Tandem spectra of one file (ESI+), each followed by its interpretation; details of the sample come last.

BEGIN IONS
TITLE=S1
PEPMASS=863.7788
863.781 100 C53H103N2O6+ (precursor)
860.771 64
575.504 29 C37H67O4+
563.501 16
577.515 15 C32H69N2O6+
549.485 15
59.063 13
587.501 11 C33H67N2O6+
561.487 10
601.520 8
589.520 7 C38H69O4+
848.766 7
603.534 4
573.486 3 C32H65N2O6+
843.747 2
551.495 1
END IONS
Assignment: Best ion formula, uncertain: C53H103N2O6+. This ion alone may not settle the call. tR 10.3 min.

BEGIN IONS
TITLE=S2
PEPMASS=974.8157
974.818 100 C63H108NO6+ (precursor)
953.756 41
924.804 32 C59H106NO6+ (loss of C4H2)
629.551 17 C41H73O4+
651.536 6 C43H71O4+
625.518 5 C41H69O4+
957.792 4 C63H105O6+ (loss of NH3)
673.518 4 C45H69O4+
907.777 4 C59H103O6+ (loss of C4H5N)
603.531 4
653.546 3
925.316 3
577.518 3 C37H69O4+
627.533 2 C41H71O4+
889.793 2
891.793 1
311.234 1
924.314 1
END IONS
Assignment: The ion is C63H108NO6+. tR 10.3 min.

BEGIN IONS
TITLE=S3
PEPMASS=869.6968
575.501 100 C37H67O4+
869.700 76 C53H98KO6+ (precursor)
279.160 13 C16H23O4+
280.164 12
149.023 10 C8H5O3+
205.086 8 C12H13O3+
206.090 5
150.028 4
575.403 3
END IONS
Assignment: Best ion formula, uncertain: C53H98KO6+. tR 10.4 min.

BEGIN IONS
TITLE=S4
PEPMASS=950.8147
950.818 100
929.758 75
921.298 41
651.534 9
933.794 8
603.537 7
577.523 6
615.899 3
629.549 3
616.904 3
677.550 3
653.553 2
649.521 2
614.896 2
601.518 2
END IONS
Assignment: The ion is C61H108NO6+. Much of the strong signal is not assigned to this ion. tR 10.4 min.

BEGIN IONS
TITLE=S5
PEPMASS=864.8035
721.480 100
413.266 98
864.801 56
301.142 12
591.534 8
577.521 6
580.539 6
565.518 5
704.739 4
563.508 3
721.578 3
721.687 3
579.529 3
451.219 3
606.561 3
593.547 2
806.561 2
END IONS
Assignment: The ion is C54H106NO6+. This scan alone may not settle the call. tR 10.7 min.

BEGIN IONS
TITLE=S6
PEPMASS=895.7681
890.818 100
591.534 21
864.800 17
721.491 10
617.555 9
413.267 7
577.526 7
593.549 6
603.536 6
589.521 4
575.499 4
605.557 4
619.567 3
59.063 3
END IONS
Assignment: The ion is C56H104NaO6+. This ion alone may not settle the call. Much of the strong signal is not assigned to this ion. tR 10.7 min.

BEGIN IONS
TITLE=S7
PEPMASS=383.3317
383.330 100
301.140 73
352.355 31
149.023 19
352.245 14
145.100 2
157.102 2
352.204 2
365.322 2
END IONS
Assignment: The ion is C27H43O+. May be an in-source fragment. Much of the strong signal is not assigned to this ion. tR 10.7 min.

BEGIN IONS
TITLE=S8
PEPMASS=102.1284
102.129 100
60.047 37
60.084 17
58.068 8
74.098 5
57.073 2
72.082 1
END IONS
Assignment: Best ion formula, uncertain: C6H16N+. tR 10.8 min.

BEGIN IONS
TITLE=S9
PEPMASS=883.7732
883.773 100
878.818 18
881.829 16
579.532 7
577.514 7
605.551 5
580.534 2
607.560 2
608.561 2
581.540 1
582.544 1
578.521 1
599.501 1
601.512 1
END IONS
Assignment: The ion is C55H104NaO6+. This ion alone may not settle the call. tR 10.8 min.

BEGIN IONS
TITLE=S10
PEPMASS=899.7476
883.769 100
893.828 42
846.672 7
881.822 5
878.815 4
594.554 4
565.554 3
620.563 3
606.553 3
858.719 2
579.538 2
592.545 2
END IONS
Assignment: The ion is C55H104KO6+. This ion alone may not settle the call. Much of the strong signal is not assigned to this ion. tR 10.8 min.

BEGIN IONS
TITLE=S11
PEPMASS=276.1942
234.186 100 C15H24NO+ (loss of C2H2O)
276.196 76 C17H26NO2+ (precursor)
233.191 21 C16H25O+ (loss of HNCO)
176.024 20
220.130 12
161.094 10
178.124 9 C11H16NO+ (loss of C6H10O)
217.155 9
133.101 7 C10H13+ (loss of C7H13NO2)
177.129 7
164.068 7
241.142 6
57.073 6
259.179 6
133.981 5
216.073 5
194.027 4
158.007 4
217.045 4
211.114 4
164.082 3
141.091 3
END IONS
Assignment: Best ion formula, uncertain: C17H26NO2+. tR 11.0 min.

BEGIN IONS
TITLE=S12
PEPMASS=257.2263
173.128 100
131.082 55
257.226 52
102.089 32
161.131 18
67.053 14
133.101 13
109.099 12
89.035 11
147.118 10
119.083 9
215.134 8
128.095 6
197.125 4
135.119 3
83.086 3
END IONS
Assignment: Best ion formula, uncertain: C19H29+. The call may need more than this one scan. Much of the strong signal is not assigned to this ion. tR 11.0 min.

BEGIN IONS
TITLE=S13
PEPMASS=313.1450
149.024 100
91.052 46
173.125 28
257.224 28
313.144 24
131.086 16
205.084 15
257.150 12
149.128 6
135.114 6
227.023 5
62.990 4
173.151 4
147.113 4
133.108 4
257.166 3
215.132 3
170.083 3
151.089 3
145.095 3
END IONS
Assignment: The ion is C19H21O4+. This scan alone may not settle the call. tR 11.0 min.

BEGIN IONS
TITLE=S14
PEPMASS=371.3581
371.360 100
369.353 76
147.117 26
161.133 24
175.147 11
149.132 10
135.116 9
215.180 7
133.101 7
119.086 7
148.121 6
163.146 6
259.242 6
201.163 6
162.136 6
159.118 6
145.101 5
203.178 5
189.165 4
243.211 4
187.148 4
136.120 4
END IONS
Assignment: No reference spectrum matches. No formula scored well. Fragments with one fitting formula: 161.133 C12H17+, 159.118 C12H15+, 147.117 C11H15+, 145.101 C11H13+, 133.101 C10H13+, 119.086 C9H11+. tR 11.1 min.

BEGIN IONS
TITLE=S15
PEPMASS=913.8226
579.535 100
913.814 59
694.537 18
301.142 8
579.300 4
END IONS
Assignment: Best ion formula, uncertain: C57H110NaO6+. tR 11.2 min.

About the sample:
Sample origin: Mus musculus
Sample metadata: genotype: wild type; material: retinal tissue; time: 1 year old
Data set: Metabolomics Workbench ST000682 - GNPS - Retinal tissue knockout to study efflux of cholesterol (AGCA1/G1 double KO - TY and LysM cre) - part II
